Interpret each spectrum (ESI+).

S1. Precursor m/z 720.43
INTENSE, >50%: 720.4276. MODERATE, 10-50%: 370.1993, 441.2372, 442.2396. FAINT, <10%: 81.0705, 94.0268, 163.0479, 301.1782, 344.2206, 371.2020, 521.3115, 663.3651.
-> Tentatively Antioxidant 697, CC(C)(C)c1cc(CCC(=O)OCCNC(=O)C(=O)NCCOC(=O)CCc2cc(C(C)(C)C)c(O)c(C(C)(C)C)c2)cc(C(C)(C)C)c1O or a related isomer (C40H60N2O8, [M+Na]+). The selected precursor is its M+1 isotope peak. Confidence 0.60. Retention 7.3 min.

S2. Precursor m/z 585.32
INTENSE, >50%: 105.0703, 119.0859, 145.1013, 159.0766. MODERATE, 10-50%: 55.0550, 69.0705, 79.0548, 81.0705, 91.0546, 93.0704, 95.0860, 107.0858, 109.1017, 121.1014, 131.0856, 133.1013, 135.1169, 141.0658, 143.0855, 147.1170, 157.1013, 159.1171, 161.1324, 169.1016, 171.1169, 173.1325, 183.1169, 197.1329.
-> Fragments with one fitting formula: 173.1325 C13H17+, 171.1169 C13H15+, 169.1016 C13H13+, 161.1324 C12H17+, 159.1171 C12H15+, 159.0766 C6H11N2O3+, 157.1013 C12H13+, 147.1170 C11H15+, 145.1013 C11H13+, 143.0855 C11H11+, 141.0658 C6H9N2O2+, 131.0856 C10H11+, 119.0859 C9H11+, 109.1017 C8H13+, 107.0858 C8H11+, 105.0703 C8H9+, 95.0860 C7H11+, 93.0704 C7H9+, 91.0546 C7H7+, 79.0548 C6H7+, 69.0705 C5H9+. No confident formula. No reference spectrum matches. Retention 7.3 min.

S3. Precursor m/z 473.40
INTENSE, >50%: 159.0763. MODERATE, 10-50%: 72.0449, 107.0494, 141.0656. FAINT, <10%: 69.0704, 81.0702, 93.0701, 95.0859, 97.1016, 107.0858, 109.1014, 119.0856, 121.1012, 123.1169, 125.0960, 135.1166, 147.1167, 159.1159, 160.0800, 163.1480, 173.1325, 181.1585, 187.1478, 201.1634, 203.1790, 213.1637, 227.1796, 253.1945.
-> Fragments with one fitting formula: 163.1480 C12H19+, 159.0763 C6H11N2O3+, 141.0656 C6H9N2O2+, 109.1014 C8H13+, 107.0494 C7H7O+, 95.0859 C7H11+, 72.0449 C3H6NO+. No confident formula. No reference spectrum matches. Retention 7.3 min.

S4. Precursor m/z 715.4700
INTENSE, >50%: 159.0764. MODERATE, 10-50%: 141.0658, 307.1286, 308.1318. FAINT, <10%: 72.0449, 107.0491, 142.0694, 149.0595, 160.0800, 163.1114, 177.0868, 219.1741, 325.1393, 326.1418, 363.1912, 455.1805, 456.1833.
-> [M+NH4]+ of C40H60N2O8; best candidate, uncertain: Antioxidant 697, CC(C)(C)c1cc(CCC(=O)OCCNC(=O)C(=O)NCCOC(=O)CCc2cc(C(C)(C)C)c(O)c(C(C)(C)C)c2)cc(C(C)(C)C)c1O. The selected precursor is its M+1 isotope peak. Confidence 0.70. Retention 7.3 min.

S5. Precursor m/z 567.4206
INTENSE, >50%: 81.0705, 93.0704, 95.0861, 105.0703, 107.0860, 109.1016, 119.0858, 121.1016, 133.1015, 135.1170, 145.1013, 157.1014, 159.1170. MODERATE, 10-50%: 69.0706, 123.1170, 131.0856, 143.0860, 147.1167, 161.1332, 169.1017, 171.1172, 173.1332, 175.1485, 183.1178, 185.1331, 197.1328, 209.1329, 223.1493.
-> Fragments with one fitting formula: 173.1332 C13H17+, 171.1172 C13H15+, 169.1017 C13H13+, 161.1332 C12H17+, 159.1170 C12H15+, 157.1014 C12H13+, 147.1167 C11H15+, 145.1013 C11H13+, 143.0860 C11H11+, 131.0856 C10H11+, 123.1170 C9H15+, 119.0858 C9H11+, 109.1016 C8H13+, 107.0860 C8H11+, 105.0703 C8H9+, 95.0861 C7H11+, 93.0704 C7H9+, 81.0705 C6H9+. No confident formula. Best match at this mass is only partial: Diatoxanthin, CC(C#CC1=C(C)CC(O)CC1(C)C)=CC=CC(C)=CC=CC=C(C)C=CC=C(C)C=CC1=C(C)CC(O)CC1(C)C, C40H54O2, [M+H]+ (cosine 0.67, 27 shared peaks). Retention 7.3 min.

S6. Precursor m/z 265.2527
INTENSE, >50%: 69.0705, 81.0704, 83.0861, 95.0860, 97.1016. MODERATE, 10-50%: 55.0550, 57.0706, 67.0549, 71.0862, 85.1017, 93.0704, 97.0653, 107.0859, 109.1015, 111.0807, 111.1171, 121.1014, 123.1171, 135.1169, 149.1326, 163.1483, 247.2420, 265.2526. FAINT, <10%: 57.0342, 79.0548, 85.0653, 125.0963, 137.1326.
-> Fragments with one fitting formula: 163.1483 C12H19+, 149.1326 C11H17+, 137.1326 C10H17+, 125.0963 C8H13O+, 123.1171 C9H15+, 111.1171 C8H15+, 111.0807 C7H11O+, 109.1015 C8H13+, 107.0859 C8H11+, 97.1016 C7H13+, 97.0653 C6H9O+, 95.0860 C7H11+, 93.0704 C7H9+, 85.1017 C6H13+, 85.0653 C5H9O+, 83.0861 C6H11+, 81.0704 C6H9+, 79.0548 C6H7+, 71.0862 C5H11+. No confident formula. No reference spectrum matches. Retention 7.3 min.

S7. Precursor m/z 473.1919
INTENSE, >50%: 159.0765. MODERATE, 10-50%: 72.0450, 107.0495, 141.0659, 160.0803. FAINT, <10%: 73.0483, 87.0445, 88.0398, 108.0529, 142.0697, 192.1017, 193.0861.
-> Fragments with one fitting formula: 159.0765 C6H11N2O3+, 141.0659 C6H9N2O2+, 107.0495 C7H7O+, 72.0450 C3H6NO+. No confident formula. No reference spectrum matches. Retention 7.3 min.

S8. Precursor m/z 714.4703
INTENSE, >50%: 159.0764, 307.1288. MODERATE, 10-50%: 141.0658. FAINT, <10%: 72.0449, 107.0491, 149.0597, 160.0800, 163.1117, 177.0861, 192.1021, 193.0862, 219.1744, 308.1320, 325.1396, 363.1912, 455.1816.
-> Fragments with one fitting formula: 159.0764 C6H11N2O3+, 141.0658 C6H9N2O2+. No confident formula. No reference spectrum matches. Retention 7.3 min.

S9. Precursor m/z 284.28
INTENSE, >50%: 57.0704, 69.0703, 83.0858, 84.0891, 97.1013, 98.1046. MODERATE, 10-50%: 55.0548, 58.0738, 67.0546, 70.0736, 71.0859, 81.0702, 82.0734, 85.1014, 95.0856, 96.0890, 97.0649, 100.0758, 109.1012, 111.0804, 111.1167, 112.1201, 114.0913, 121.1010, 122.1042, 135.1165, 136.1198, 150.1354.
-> Fragments with one fitting formula: 83.0858 C6H11+, 81.0702 C6H9+, 71.0859 C5H11+, 69.0703 C5H9+, 67.0546 C5H7+, 57.0704 C4H9+, 55.0548 C4H7+. No confident formula. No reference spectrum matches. Retention 7.3 min.

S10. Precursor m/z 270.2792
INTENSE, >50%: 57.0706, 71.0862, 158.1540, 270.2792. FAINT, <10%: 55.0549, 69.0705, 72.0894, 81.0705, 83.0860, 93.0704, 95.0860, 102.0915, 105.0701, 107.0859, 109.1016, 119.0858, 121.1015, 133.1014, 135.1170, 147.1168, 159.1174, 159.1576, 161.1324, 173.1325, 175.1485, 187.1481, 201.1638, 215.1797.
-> Fragments with one fitting formula: 158.1540 C9H20NO+, 71.0862 C5H11+. No confident formula. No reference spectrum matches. Retention 7.3 min.

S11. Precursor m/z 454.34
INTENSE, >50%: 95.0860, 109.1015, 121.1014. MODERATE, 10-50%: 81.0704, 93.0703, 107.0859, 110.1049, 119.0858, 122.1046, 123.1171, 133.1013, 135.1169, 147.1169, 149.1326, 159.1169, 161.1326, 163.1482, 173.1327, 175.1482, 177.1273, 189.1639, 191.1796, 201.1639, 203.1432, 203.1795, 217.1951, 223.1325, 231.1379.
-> C30H45O3+; most likely C30H46O4 as [M+H-H2O]+. No structure assigned. The selected precursor is its M+1 isotope peak. Confidence 0.71. Retention 7.3 min.

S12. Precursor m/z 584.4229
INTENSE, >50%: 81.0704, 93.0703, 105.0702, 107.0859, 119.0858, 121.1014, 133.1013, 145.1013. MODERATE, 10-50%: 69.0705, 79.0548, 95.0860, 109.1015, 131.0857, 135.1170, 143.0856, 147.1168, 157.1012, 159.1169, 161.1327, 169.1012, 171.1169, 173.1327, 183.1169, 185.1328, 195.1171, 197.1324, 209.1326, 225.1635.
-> Fragments with one fitting formula: 173.1327 C13H17+, 171.1169 C13H15+, 169.1012 C13H13+, 161.1327 C12H17+, 159.1169 C12H15+, 157.1012 C12H13+, 147.1168 C11H15+, 145.1013 C11H13+, 143.0856 C11H11+, 131.0857 C10H11+, 119.0858 C9H11+, 109.1015 C8H13+, 107.0859 C8H11+, 105.0702 C8H9+, 95.0860 C7H11+, 93.0703 C7H9+, 81.0704 C6H9+, 79.0548 C6H7+, 69.0705 C5H9+. No confident formula. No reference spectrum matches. Retention 7.3 min.

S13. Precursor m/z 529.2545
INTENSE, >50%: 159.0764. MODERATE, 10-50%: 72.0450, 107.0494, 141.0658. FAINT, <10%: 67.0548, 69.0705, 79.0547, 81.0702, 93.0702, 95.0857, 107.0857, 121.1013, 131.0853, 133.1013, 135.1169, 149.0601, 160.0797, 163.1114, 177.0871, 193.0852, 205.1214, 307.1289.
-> Fragments with one fitting formula: 159.0764 C6H11N2O3+, 141.0658 C6H9N2O2+, 107.0494 C7H7O+, 93.0702 C7H9+, 81.0702 C6H9+, 72.0450 C3H6NO+, 67.0548 C5H7+. No confident formula. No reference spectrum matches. Retention 7.3 min.

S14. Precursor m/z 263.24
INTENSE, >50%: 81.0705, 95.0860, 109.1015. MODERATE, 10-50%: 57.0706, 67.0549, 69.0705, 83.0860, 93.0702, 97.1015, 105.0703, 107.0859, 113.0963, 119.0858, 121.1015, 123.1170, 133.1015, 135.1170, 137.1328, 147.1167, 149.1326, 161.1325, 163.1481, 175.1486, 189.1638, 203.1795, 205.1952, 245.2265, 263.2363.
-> No confident formula. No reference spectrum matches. Retention 7.3 min.

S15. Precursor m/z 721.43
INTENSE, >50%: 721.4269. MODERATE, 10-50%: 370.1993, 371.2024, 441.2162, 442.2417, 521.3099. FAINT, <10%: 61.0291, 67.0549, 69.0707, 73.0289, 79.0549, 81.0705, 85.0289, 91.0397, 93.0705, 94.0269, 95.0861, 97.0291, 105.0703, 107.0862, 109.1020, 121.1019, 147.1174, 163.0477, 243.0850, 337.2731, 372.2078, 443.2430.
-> Fragments with one fitting formula: 147.1174 C11H15+, 107.0862 C8H11+, 105.0703 C8H9+, 97.0291 C5H5O2+, 95.0861 C7H11+, 93.0705 C7H9+, 85.0289 C4H5O2+, 81.0705 C6H9+, 79.0549 C6H7+, 73.0289 C3H5O2+, 67.0549 C5H7+. No confident formula. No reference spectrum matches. Retention 7.3 min.

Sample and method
Species: Euphorbiaceae
Instrument: Q-Exactive Plus
Preparation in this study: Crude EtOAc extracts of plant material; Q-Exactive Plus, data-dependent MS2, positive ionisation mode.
Setting: New Caledonia
Method: Q-Exactive Plus, ddMS2, positive mode
Extract: ethyl acetate
Material: plant crude extract
Data set: New Caledonian Euphorbiaceae part1
Keywords: euphorbiaceae, new-caledonia
